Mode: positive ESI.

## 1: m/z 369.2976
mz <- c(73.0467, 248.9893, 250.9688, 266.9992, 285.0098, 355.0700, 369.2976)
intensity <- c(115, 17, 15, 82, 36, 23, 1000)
Likely siloxane background ion. Confidence 0.95. tR 1151 s.

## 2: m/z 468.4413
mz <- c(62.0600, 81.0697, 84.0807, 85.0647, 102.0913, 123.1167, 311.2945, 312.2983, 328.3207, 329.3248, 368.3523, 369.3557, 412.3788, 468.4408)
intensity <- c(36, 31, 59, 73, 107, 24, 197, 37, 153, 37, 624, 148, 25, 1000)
ion <- c("C2H8NO+", "C6H9+", "C5H10N+", "C5H9O+", "C5H12NO+", NA, "C20H39O2+", NA, "C20H42NO2+", NA, "C23H46NO2+", NA, "C25H50NO3+ (C4H8 lost)", "C29H58NO3+ (precursor)")
[M+H]+ of C29H57NO3; a weak lead is CCCCCCCCCCCCCCCCCC(=O)OCCN1C(C)(C)CC(O)CC1(C)C or something close to it. Confidence 0.69. tR 1121 s.
Structure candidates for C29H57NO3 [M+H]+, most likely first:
- CCCCCCCCCCCCCCCCCC(=O)OCCN1C(C)(C)CC(O)CC1(C)C, p=69%
- something else, p=31%

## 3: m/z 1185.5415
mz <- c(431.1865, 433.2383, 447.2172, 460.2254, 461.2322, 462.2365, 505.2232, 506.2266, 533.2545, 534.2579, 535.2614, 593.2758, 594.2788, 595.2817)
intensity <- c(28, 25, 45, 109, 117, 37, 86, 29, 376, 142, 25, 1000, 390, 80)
Best ion formula, uncertain: C70H73N8O10+. Much of the strong signal is not assigned to this ion. tR 1160 s.

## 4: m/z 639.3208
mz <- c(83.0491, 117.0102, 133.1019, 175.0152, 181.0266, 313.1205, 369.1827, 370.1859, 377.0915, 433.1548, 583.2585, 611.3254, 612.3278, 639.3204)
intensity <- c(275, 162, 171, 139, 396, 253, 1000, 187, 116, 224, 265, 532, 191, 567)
Precursor loses CO to 611.3254, C4H8 to 583.2585. Low-mass fragments fit 133.1019 C10H13+, 83.0491 C5H7O+. No confident formula. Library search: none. tR 1093 s.

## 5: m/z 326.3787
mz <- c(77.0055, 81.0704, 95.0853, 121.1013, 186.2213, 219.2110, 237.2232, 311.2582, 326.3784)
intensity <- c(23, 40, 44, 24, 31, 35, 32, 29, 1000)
Best ion formula, uncertain: C22H48N+. tR 1036 s.

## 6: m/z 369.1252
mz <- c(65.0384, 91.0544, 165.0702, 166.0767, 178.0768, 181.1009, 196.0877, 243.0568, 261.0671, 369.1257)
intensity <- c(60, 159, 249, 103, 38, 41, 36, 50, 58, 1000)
ion <- c("C5H5+", "C7H7+", "C13H9+", NA, NA, "C14H13+", "C14H12O+•", NA, "C14H14O3P+", "C21H22O4P+ (precursor)")
Ion C21H22O4P+, likely [M+H]+ of C21H21O4P; structure open. Confidence 0.95. tR 1029 s.
Structure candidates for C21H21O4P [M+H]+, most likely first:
- Tris(4-methylphenyl) phosphate, Cc1ccc(OP(=O)(Oc2ccc(C)cc2)Oc2ccc(C)cc2)cc1, p=23%
- Tri-o-tolyl phosphate, Cc1ccccc1OP(=O)(Oc1ccccc1C)Oc1ccccc1C, p=16%
- Tri-m-Tolyl Phosphate, Cc1cccc(OP(=O)(Oc2cccc(C)c2)Oc2cccc(C)c2)c1, p=16%
- something else, p=45%

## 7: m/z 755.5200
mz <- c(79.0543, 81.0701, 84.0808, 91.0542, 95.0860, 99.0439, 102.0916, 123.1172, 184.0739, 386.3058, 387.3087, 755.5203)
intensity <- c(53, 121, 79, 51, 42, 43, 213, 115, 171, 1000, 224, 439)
Low-mass fragments fit 123.1172 C9H15+, 102.0916 C5H12NO+, 91.0542 C7H7+, 84.0808 C5H10N+, 81.0701 C6H9+, 79.0543 C6H7+. No confident formula. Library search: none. tR 1105 s.

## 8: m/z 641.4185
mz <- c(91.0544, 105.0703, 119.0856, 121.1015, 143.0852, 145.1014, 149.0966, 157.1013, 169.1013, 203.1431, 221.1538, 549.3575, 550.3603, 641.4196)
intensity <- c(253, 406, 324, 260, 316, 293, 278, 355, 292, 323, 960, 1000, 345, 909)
ion <- c("C7H7+", "C8H9+", "C9H11+", "C9H13+", "C11H11+", "C11H13+", "C10H13O+", "C12H13+", "C13H13+", "C14H19O+", "C14H21O2+", "C35H49O5+ (C7H8 lost)", NA, "C42H57O5+ (precursor)")
Best ion formula, uncertain: C42H57O5+. This scan alone may not settle the call. Confidence 0.75. tR 994 s.
Structure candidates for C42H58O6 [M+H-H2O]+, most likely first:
- Fucoxanthin, CC(=O)OC1CC(C)(C)C(=C=CC(C)=CC=CC(C)=CC=CC=C(C)C=CC=C(C)C(=O)CC23OC2(C)CC(O)CC3(C)C)C(C)(O)C1, p=16%
- something else, p=84%

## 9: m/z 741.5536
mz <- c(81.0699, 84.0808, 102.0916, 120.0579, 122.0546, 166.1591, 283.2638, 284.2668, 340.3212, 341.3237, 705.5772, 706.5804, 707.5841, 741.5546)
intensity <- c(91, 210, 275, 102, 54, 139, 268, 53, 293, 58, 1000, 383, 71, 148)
Precursor loses HCl to 705.5772. Low-mass fragments fit 166.1591 C11H20N+, 102.0916 C5H12NO+, 84.0808 C5H10N+, 81.0699 C6H9+. Possible markers: 84.0808 (lysine or pipecolate immonium). No confident formula. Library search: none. tR 1058 s.

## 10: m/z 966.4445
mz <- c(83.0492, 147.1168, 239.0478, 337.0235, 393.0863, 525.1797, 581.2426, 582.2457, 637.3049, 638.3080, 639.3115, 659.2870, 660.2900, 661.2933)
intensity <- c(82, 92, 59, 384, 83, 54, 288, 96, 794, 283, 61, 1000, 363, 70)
Low-mass fragments fit 147.1168 C11H15+, 83.0492 C5H7O+. No confident formula. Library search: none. tR 1128 s.

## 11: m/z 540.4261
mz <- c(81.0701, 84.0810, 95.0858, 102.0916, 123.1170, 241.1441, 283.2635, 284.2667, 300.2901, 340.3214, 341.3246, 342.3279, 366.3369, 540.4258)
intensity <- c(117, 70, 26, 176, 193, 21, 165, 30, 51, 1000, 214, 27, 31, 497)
ion <- c("C6H9+", "C5H10N+", NA, "C5H12NO+", "C9H15+", NA, "C18H35O2+", NA, "C18H38NO2+", "C21H42NO2+", NA, NA, NA, "C31H58NO6+ (precursor)")
Ion C31H58NO6+, likely [M+H]+ of C31H57NO6; structure open. Confidence 0.80. tR 1043 s.
Structure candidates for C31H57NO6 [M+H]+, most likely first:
- CCCCCCCCCCCCCCCC(=O)OCCN1C(C)(C)CC(OC(=O)CCC(=O)O)CC1(C)C (in silico), p=23%
- something else, p=77%

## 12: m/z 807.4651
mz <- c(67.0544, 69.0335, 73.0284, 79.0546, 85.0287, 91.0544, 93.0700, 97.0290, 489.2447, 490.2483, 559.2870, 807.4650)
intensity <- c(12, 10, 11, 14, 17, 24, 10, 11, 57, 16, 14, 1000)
Low-mass fragments fit 97.0290 C5H5O2+, 93.0700 C7H9+, 91.0544 C7H7+, 85.0287 C4H5O2+, 79.0546 C6H7+, 73.0284 C3H5O2+, 69.0335 C4H5O+, 67.0544 C5H7+. Possible markers: 91.0544 (benzyl or tropylium). No confident formula. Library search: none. tR 1097 s.

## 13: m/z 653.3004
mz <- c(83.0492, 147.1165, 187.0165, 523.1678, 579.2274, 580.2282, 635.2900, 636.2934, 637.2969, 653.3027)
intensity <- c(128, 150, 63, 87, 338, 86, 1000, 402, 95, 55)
Precursor loses H2O to 635.2900. Low-mass fragments fit 147.1165 C11H15+, 83.0492 C5H7O+. No confident formula. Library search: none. tR 1035 s.

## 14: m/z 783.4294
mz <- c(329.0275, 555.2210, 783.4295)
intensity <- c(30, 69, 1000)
ion <- c("C14H10NaO8+", "C28H36NaO10+", "C42H64NaO12+ (precursor)")
Best ion formula, uncertain: C42H64NaO12+. Confidence 0.54. tR 1155 s.

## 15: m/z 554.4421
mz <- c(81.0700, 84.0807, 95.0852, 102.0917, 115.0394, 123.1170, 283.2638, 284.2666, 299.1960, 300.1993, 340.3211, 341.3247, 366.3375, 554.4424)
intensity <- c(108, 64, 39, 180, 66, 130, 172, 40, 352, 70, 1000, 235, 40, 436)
ion <- c("C6H9+", "C5H10N+", NA, "C5H12NO+", "C5H7O3+", "C9H15+", "C18H35O2+", NA, NA, NA, "C21H42NO2+", NA, NA, "C32H60NO6+ (precursor)")
Composition C32H60NO6+; not identified further. This scan alone may not settle the call. Confidence 0.94. tR 1097 s.

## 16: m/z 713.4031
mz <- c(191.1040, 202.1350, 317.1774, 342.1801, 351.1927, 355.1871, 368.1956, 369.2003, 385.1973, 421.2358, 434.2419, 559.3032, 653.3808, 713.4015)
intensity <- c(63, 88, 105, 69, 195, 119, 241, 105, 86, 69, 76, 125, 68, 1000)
ion <- c("C10H16NaO2+", "C14H18O+•", NA, "C19H27NaO4+•", "C21H28NaO3+", "C20H28NaO4+", "C21H29NaO4+•", NA, NA, NA, "C26H35NaO4+•", "C33H44NaO6+", "C40H54NaO6+ (C2H4O2 lost)", "C42H58NaO8+ (precursor)")
Best ion formula, uncertain: C42H58NaO8+. Confidence 0.88. tR 1069 s.

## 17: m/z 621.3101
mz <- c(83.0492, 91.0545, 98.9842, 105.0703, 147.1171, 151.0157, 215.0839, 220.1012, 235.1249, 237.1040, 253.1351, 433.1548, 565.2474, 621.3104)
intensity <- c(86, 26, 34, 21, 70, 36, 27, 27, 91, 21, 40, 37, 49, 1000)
Precursor loses C4H8 to 565.2474. Low-mass fragments fit 147.1171 C11H15+, 105.0703 C8H9+, 91.0545 C7H7+, 83.0492 C5H7O+. Possible markers: 91.0545 (benzyl or tropylium). No confident formula. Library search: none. tR 1136 s.

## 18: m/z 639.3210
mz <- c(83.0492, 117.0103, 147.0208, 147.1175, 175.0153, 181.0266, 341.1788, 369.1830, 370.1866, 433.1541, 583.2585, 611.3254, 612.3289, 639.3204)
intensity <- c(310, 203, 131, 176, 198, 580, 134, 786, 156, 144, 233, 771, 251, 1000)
Precursor loses CO to 611.3254, C4H8 to 583.2585. Low-mass fragments fit 147.1175 C11H15+, 83.0492 C5H7O+. No confident formula. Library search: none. tR 1065 s.

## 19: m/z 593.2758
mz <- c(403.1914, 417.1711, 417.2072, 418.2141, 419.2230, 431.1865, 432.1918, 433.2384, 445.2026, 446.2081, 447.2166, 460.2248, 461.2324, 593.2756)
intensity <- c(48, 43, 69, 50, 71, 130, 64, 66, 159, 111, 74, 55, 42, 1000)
ion <- c(NA, NA, NA, "C25H28N3O3+", NA, NA, NA, NA, NA, "C26H28N3O4+", NA, "C27H30N3O4+", NA, "C35H37N4O5+ (precursor)")
Ion C35H37N4O5+, likely [M+H]+ of C35H36N4O5; structure open. Confidence 0.82. tR 1156 s.

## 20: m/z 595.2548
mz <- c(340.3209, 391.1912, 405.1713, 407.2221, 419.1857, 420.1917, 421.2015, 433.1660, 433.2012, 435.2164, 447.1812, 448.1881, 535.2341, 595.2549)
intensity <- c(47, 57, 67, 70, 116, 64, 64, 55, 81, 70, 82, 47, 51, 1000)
ion <- c(NA, NA, NA, NA, NA, "C24H26N3O4+", NA, NA, NA, NA, NA, "C25H26N3O5+", "C32H31N4O4+ (C2H4O2 lost)", "C34H35N4O6+ (precursor)")
Best ion formula, uncertain: C34H35N4O6+. Confidence 0.51. tR 1081 s.
Structure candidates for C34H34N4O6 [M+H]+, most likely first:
- COC(=O)CCC1=C(C)c2cc3[nH]c(cc4nc(cc5[nH]c(cc1n2)c(CCC(=O)OC)c5C)C(C=O)=C4C)c(C=O)c3C, p=19%
- something else, p=81%

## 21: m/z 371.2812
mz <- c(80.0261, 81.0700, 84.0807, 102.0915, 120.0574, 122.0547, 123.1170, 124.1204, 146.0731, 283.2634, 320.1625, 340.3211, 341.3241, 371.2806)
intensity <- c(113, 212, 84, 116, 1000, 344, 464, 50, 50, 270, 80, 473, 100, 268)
Low-mass fragments fit 123.1170 C9H15+, 102.0915 C5H12NO+, 84.0807 C5H10N+, 81.0700 C6H9+. No confident formula. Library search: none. tR 1057 s.

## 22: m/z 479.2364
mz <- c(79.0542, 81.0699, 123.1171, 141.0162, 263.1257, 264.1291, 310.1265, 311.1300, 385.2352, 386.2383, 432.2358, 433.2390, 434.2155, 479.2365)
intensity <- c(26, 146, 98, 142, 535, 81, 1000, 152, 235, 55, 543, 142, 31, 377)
ion <- c(NA, "C6H9+", "C9H15+", "C4H6NaO4+", "C13H20NaO4+", NA, "C13H21NNaO6+", NA, "C19H33N2O6+ (C3H3NaO2 lost)", NA, NA, NA, NA, "C22H36N2NaO8+ (precursor)")
Ion C22H36N2NaO8+, likely [M+Na]+ of C22H36N2O8; structure open. Confidence 0.89. tR 1012 s.

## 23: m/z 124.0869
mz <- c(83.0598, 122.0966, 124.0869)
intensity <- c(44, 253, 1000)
Best ion formula, uncertain: C6H10N3+. tR 1110 s.

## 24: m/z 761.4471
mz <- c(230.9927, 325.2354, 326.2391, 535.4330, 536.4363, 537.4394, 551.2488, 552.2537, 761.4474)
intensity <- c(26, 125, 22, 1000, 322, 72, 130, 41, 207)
ion <- c(NA, "C17H34NaO4+", NA, NA, NA, NA, "C23H44NaO11S+", NA, "C37H70NaO12S+ (precursor)")
A weak lead: SQDG 28:0, C37H70O12S, [M+Na]+. This scan alone may not settle the call. Confidence 0.63. tR 1165 s.

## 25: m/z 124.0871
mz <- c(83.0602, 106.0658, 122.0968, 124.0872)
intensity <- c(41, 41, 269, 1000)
Best ion formula, uncertain: C6H10N3+. tR 1138 s.

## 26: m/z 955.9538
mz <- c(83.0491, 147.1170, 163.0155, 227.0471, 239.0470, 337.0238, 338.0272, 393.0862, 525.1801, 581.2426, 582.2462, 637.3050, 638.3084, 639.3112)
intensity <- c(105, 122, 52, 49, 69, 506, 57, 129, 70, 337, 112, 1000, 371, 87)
Low-mass fragments fit 147.1170 C11H15+, 83.0491 C5H7O+. No confident formula. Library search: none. tR 1125 s.

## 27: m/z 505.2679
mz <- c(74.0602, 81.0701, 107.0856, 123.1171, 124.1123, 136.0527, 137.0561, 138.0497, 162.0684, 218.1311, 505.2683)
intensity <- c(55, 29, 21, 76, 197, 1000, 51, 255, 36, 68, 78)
Low-mass fragments fit 124.1123 C8H14N+, 123.1171 C9H15+, 74.0602 C3H8NO+. No confident formula. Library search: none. tR 1090 s.

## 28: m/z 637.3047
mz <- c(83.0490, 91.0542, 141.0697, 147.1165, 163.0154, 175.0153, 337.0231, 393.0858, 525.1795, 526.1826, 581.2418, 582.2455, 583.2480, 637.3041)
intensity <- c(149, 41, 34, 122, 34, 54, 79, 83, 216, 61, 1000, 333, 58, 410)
ion <- c("C5H7O+", "C7H7+", NA, "C11H15+", NA, "C6H8O4P+", "C11H15O8P2+", "C15H23O8P2+", "C25H35O8P2+", NA, "C29H43O8P2+ (C4H8 lost)", NA, NA, "C33H51O8P2+ (precursor)")
Best ion formula, uncertain: C33H51O8P2+. Confidence 0.70. tR 1122 s.

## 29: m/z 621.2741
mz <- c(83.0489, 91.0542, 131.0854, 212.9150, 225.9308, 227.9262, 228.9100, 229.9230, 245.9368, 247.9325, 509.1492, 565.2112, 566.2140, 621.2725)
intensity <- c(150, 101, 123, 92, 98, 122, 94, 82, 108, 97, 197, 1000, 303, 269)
Precursor loses C4H8 to 565.2112. Low-mass fragments fit 131.0854 C10H11+, 91.0542 C7H7+. No confident formula. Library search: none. tR 1000 s.

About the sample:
Sample origin: Pseudo-nitzschia multistriata
Acquired on: Bruker Daltonics maXis series
This injection: material: cell pellet endo-metabolites; medium: artificial sea water
Project: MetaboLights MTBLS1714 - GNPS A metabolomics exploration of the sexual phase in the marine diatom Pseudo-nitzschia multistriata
